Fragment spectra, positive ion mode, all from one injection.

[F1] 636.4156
89.060 / 999 C4H9O2+,
133.086 / 524 C6H13O3+,
87.044 / 164 C4H7O2+,
134.089 / 91,
177.113 / 74 C8H17O4+,
90.063 / 66,
468.132 / 45,
624.725 / 40,
544.707 / 37,
627.518 / 36
Result: Tentative composition C28H62NO14+. This spectrum alone may not be enough to confirm it. Retention 169 s.
Structure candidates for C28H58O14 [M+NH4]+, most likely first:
  COCCOCCOCCOCCOCCOCCOCCOCCOCCOCCOCCOCCOCCOC: 0.30
  other: 0.70

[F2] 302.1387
180.102 / 999 C10H14NO2+ (loss of C7H6O2),
121.065 / 818 C8H9O+ (loss of C9H11NO3),
138.092 / 386 C8H12NO+ (loss of C9H8O3),
124.076 / 226 C7H10NO+ (loss of C10H10O3),
302.138 / 158 C17H20NO4+ precursor,
123.044 / 147 C7H7O2+ (loss of C10H13NO2),
137.060 / 90 C8H9O2+ (loss of C9H11NO2),
213.091 / 56 C14H13O2+ (loss of C3H7NO2),
181.106 / 55,
122.069 / 50
Result: Tentatively Dihydro-N-Caffeoyltyramine, O=C(CCc1ccc(O)c(O)c1)NCCc1ccc(O)cc1 (C17H19NO4, [M+H]+). Retention 172 s.
Structure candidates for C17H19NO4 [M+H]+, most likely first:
  Dihydro-N-Caffeoyltyramine, O=C(CCc1ccc(O)c(O)c1)NCCc1ccc(O)cc1: 0.67
  O=CN1CCC2=C(CCC(=O)C2)C1Cc1ccc(O)c(O)c1: 0.12
  other: 0.21

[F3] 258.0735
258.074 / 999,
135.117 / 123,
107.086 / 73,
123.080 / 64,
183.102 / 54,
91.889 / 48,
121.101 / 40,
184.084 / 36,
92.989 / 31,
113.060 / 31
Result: The ion is C12H13NNaO4+. This ion alone may not settle the call. Retention 183 s.

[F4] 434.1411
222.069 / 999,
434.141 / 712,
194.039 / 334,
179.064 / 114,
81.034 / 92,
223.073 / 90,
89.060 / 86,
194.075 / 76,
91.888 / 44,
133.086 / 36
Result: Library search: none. Tentative formulas, best first: C17H28N3O6S2+ 0.22. Fragments with one fitting formula: 89.060 C4H9O2+, 81.034 C5H5O+. Retention 183 s.

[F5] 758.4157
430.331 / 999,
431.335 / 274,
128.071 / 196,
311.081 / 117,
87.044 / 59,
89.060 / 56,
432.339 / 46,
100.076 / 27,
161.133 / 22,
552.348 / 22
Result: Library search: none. Formula: undetermined. Fragments with one fitting formula: 128.071 C6H10NO2+, 89.060 C4H9O2+, 87.044 C4H7O2+. Retention 204 s.

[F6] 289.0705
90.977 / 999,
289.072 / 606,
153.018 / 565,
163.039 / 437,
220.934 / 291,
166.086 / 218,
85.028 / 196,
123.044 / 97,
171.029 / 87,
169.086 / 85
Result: C15H13O6+; most likely C15H12O6 as [M+H]+. No structure assigned. Retention 207 s.

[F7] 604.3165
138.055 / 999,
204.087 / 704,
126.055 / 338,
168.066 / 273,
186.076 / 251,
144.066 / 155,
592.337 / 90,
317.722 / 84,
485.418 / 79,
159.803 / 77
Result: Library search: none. Tentative formulas, best first: C29H52NO8P2+ 0.30. Fragments with one fitting formula: 168.066 C8H10NO3+, 144.066 C6H10NO3+, 138.055 C7H8NO2+, 126.055 C6H8NO2+. Retention 208 s.

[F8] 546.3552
156.077 / 999 C6H10N3O2+,
110.071 / 779 C5H8N3+,
546.354 / 413 C30H48N3O6+ precursor,
89.060 / 100,
111.075 / 95,
514.907 / 93,
133.086 / 91,
177.055 / 87 C10H9O3+,
193.885 / 85,
69.922 / 77
Result: Tentative composition C30H48N3O6+. This scan alone may not settle the call. Retention 209 s.
Structure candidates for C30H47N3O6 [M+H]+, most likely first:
  His-CA, CC(CCC(=O)NC(Cc1cnc[nH]1)C(=O)O)C1CCC2C3C(O)CC4CC(O)CCC4(C)C3CC(O)C12C: 0.07
  His-bMCA, CC(CCC(=O)NC(Cc1cnc[nH]1)C(=O)O)C1CCC2C3C(O)C(O)C4CC(O)CCC4(C)C3CCC12C (in silico): 0.04
  other: 0.89

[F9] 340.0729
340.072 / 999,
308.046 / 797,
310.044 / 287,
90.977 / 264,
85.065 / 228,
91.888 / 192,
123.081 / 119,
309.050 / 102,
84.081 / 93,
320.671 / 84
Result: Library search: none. Formula: undetermined. Losses from the precursor: CH4O to 308.046. Fragments with one fitting formula: 123.081 C8H11O+, 85.065 C5H9O+, 84.081 C5H10N+. Retention 210 s.

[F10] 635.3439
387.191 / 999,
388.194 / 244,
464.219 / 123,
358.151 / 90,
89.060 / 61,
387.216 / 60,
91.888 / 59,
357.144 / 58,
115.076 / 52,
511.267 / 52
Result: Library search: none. Formula: undetermined. Fragments with one fitting formula: 115.076 C6H11O2+, 89.060 C4H9O2+. Retention 210 s.

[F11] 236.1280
120.081 / 999 C8H10N+ phenylalanine immonium,
162.091 / 389 C10H12NO+ (*C(Cc1ccccc1)NC(C)=O),
121.084 / 116,
194.118 / 88 C11H16NO2+ (loss of C2H2O),
163.095 / 40,
86.096 / 34,
172.978 / 32,
126.128 / 28,
142.123 / 28,
179.107 / 27
Result: Likely ethyl 2-acetamido-3-phenylpropanoate, CCOC(=O)C(Cc1ccccc1)NC(C)=O (C13H17NO3, [M+H]+). Retention 214 s.
Structure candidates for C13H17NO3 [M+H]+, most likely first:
  ethyl 2-acetamido-3-phenylpropanoate, CCOC(=O)C(Cc1ccccc1)NC(C)=O: 0.79
  other: 0.21

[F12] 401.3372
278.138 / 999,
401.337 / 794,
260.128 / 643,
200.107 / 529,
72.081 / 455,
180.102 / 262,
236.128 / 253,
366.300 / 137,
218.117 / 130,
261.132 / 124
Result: The ion is C22H45N2O4+. This scan alone may not settle the call. Retention 219 s.

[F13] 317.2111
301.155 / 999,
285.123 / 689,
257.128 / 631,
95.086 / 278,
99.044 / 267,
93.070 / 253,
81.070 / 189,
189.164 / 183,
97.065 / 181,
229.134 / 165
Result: The ion is C20H29O3+. Some main peaks are unassigned, so the spectrum may be mixed. Retention 220 s.

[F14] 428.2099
165.091 / 999 C10H13O2+,
356.267 / 499,
166.094 / 118,
357.270 / 104,
276.126 / 88 C12H22NO4S+ (loss of C9H12O2),
107.086 / 82 C8H11+,
95.086 / 73 C7H11+,
137.096 / 67 C9H13O+,
81.070 / 61 C6H9+,
338.256 / 59
Result: Tentative composition C21H34NO6S+. Retention 224 s.

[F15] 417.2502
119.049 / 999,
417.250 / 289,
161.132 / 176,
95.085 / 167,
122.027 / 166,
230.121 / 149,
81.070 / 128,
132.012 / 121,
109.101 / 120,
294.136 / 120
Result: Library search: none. Formula: undetermined. Fragments with one fitting formula: 161.132 C12H17+, 109.101 C8H13+, 95.085 C7H11+, 81.070 C6H9+. Retention 235 s.

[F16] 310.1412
310.141 / 999 C17H21NNaO3+ precursor,
275.200 / 71,
293.211 / 69,
95.086 / 57 C7H11+,
123.081 / 53 C8H11O+ (loss of C9H10NNaO2),
109.065 / 52 C7H9O+,
81.070 / 52 C6H9+,
111.081 / 50 C7H11O+ (loss of C10H10NNaO2),
93.070 / 49 C7H9+,
259.096 / 47
Result: C17H21NNaO3+; most likely C17H21NO3 as [M+Na]+. No structure assigned. This ion alone may not settle the call. Retention 242 s.

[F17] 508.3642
100.076 / 999 C5H10NO+,
454.331 / 448 C29H44NO3+ (loss of 3 H2O),
118.086 / 412 C5H12NO2+,
337.253 / 171,
455.336 / 142,
200.128 / 133 C10H18NO3+,
213.164 / 127 C16H21+,
81.070 / 126 C6H9+,
319.242 / 113,
472.343 / 112 C29H46NO4+ (loss of 2 H2O)
Result: Likely Val-CA, CC(C)C(NC(=O)CCC(C)C1CCC2C3C(O)CC4CC(O)CCC4(C)C3CC(O)C12C)C(=O)O or a close isomer (C29H49NO6, [M+H]+). Retention 243 s.

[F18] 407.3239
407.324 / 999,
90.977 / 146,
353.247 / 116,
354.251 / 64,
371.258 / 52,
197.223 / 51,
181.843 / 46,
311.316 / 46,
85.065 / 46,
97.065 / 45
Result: The ion is C22H44N2NaO3+. This ion alone may not settle the call. Retention 248 s.

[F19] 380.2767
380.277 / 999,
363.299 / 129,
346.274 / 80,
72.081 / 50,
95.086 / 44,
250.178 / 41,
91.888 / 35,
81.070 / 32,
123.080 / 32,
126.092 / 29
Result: The ion is C20H39NNaO4+. This ion alone may not settle the call. Retention 253 s.

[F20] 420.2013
119.049 / 999 C8H7O+,
295.144 / 506,
166.086 / 280 C9H12NO2+,
283.118 / 171 C14H19O6+ (loss of C8H11NO),
120.053 / 130,
130.065 / 126 C9H8N+,
296.147 / 123,
265.107 / 103 C14H17O5+ (loss of C8H13NO2),
180.102 / 96 C10H14NO2+,
95.086 / 69 C7H11+
Result: Tentative composition C22H30NO7+. Retention 254 s.

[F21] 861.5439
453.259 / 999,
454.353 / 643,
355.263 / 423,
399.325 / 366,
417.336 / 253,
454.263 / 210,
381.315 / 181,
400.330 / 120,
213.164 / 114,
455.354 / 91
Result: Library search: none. Formula: undetermined. Retention 259 s.

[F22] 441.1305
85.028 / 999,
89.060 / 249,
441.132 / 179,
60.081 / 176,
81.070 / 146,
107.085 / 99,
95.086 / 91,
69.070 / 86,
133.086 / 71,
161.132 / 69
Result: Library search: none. Formula: undetermined. Fragments with one fitting formula: 161.132 C12H17+, 133.086 C6H13O3+, 107.085 C8H11+, 95.086 C7H11+, 89.060 C4H9O2+, 85.028 C4H5O2+, 81.070 C6H9+, 69.070 C5H9+, 60.081 C3H10N+. Often a marker: 89.060 (polyethylene glycol unit), 85.028 (the acylcarnitine marker); isomers are possible. Retention 264 s.

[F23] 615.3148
313.152 / 999 C16H22N2NaO3+,
202.084 / 685 C10H13NNaO2+,
325.152 / 300 C17H22N2NaO3+,
314.156 / 188,
146.058 / 104 C7H9NNaO+,
59.050 / 82 C3H7O+,
228.243 / 77 C13H30N3+,
203.087 / 73,
615.314 / 47 C33H44N4NaO6+ precursor,
133.086 / 45
Result: Likely Urobilinogen, CCC1=C(C)C(Cc2[nH]c(Cc3[nH]c(CC4NC(=O)C(C)=C4CC)c(C)c3CCC(=O)O)c(CCC(=O)O)c2C)NC1=O (C33H44N4O6, [M+Na]+). Retention 269 s.
Structure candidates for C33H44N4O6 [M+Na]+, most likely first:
  Urobilinogen, CCC1=C(C)C(Cc2[nH]c(Cc3[nH]c(CC4NC(=O)C(C)=C4CC)c(C)c3CCC(=O)O)c(CCC(=O)O)c2C)NC1=O: 0.71
  CCC1=C(C)C(Cc2[nH]c(Cc3[nH]c(CC4NC(=O)C(CC)=C4C)c(C)c3CCC(=O)O)c(CCC(=O)O)c2C)NC1=O: 0.08
  other: 0.21

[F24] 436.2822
264.268 / 999 C18H34N+ (loss of C5H9KO4),
282.279 / 724 C18H36NO+ (loss of C5H7KO3),
436.283 / 333 C23H43KNO4+ precursor,
418.271 / 325,
81.070 / 298 C6H9+,
95.086 / 290 C7H11+,
67.055 / 198 C5H7+,
83.086 / 150 C6H11+,
140.068 / 142,
109.101 / 138 C8H13+
Result: Probably CAR 16:1, C23H43NO4, as [M+K]+. This ion alone may not settle the call. Retention 305 s.

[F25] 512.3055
151.075 / 999 C9H11O2+,
126.022 / 619 C2H8NO3S+,
175.112 / 117 C12H15O+,
191.107 / 107 C12H15O2+,
189.128 / 86 C13H17O+,
152.079 / 83,
374.236 / 65 C19H36NO4S+ (loss of C8H10O2),
205.122 / 38,
192.111 / 37,
161.096 / 35
Result: C27H46NO6S+; most likely C27H45NO6S as [M+H]+. No structure assigned. Retention 313 s.
Structure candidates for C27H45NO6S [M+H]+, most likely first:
  Cc1c(O)cc2c(c1C)OC(C)(CCCC(C)CCCC(C)CCC(=O)NCCS(=O)(=O)O)CC2 (in silico): 0.17
  other: 0.83

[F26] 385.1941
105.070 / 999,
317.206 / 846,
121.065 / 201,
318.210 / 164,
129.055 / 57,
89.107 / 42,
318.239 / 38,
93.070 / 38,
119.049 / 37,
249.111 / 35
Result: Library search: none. Formula: undetermined. Fragments with one fitting formula: 129.055 C6H9O3+, 121.065 C8H9O+, 105.070 C8H9+. Retention 320 s.

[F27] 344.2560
344.256 / 999 C20H35NNaO2+ precursor,
163.075 / 140 C10H11O2+ (loss of C10H24NNa),
105.034 / 89 C7H5O+,
164.079 / 69,
81.070 / 64 C6H9+,
263.237 / 64 C18H31O+ (loss of C2H4NNaO),
95.086 / 59 C7H11+,
69.070 / 58 C5H9+,
83.086 / 50 C6H11+,
231.097 / 50
Result: A weak lead: NAE 18:3, C20H35NO2, [M+Na]+. This ion alone may not settle the call. Retention 335 s.

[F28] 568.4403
89.060 / 999 C4H9O2+,
133.086 / 564 C6H13O3+,
57.070 / 365 C4H9+,
71.086 / 259 C5H11+,
85.101 / 180 C6H13+,
177.112 / 167 C8H17O4+,
97.101 / 158 C7H13+,
69.070 / 144 C5H9+,
142.939 / 136,
111.117 / 122 C8H15+
Result: Tentative composition C29H62NO9+. Retention 349 s.

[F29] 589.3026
299.139 / 999 C17H19N2O3+,
180.102 / 705 C10H14NO2+,
303.170 / 289 C17H23N2O3+,
300.143 / 170,
297.123 / 67 C17H17N2O3+,
89.060 / 59,
124.076 / 53 C7H10NO+,
181.105 / 49,
565.994 / 41,
513.029 / 38
Result: Tentatively C=CC1=C(C)C(Cc2[nH]c(Cc3[nH]c(C=C4NC(=O)C(C)=C4CC)c(C)c3CCC(=O)O)c(CCC(=O)O)c2C)NC1=O or a related isomer (C33H40N4O6, [M+H]+). Retention 358 s.

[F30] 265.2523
265.253 / 999 C18H33O+ precursor,
95.085 / 767 C7H11+ (loss of C11H22O),
83.086 / 573 C6H11+ (loss of C12H22O),
128.954 / 530,
69.070 / 445 C5H9+ (loss of C13H24O),
247.242 / 397 C18H31+ (loss of H2O),
183.092 / 378,
97.101 / 320 C7H13+ (loss of C11H20O),
109.101 / 315 C8H13+ (loss of C10H20O),
121.101 / 314 C9H13+ (loss of C9H20O)
Result: C18H33O+; most likely C18H34O2 as [M+H-H2O]+. No structure assigned. Retention 396 s.

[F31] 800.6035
355.263 / 999 C24H35O2+,
357.280 / 403 C24H37O2+,
356.266 / 215,
358.282 / 158,
373.275 / 145 C24H37O3+,
145.101 / 102 C11H13+,
135.117 / 98 C10H15+,
201.164 / 96 C15H21+,
215.180 / 95 C16H23+,
109.101 / 92 C8H13+
Result: Tentative composition C48H82NO8+. Retention 409 s.
Structure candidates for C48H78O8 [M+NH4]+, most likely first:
  CC(CCC(=O)O)C1CCC2C3C(O)CC4CC(OC(=O)CCC(C)C5CCC6C7C(O)CC8CC(O)CCC8(C)C7CC(O)C56C)CCC4(C)C3CCC12C: 0.24
  CC(CCC(=O)OC1CCC2(C)C(C1)CC(O)C1C2CC(O)C2(C)C(C(C)CCC(=O)O)CCC12)C1CCC2C3CCC4CC(O)CCC4(C)C3CC(O)C12C: 0.16
  CC(CCC(=O)OC1CCC2(C)C(C1)CC(O)C1C2CC(O)C2(C)C(C(C)CCC(=O)O)CCC12)C1CCC2C3C(O)CC4CC(O)CCC4(C)C3CCC12C: 0.15
  other: 0.45

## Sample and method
Species: Homo sapiens
Mass spectrometer: Q Exactive
Study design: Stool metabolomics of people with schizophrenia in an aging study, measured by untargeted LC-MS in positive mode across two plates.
Method: positive mode, Q Exactive
Material: stool
Clinical group: schizophrenia
Data set: Schizophrenia and aging study
Repository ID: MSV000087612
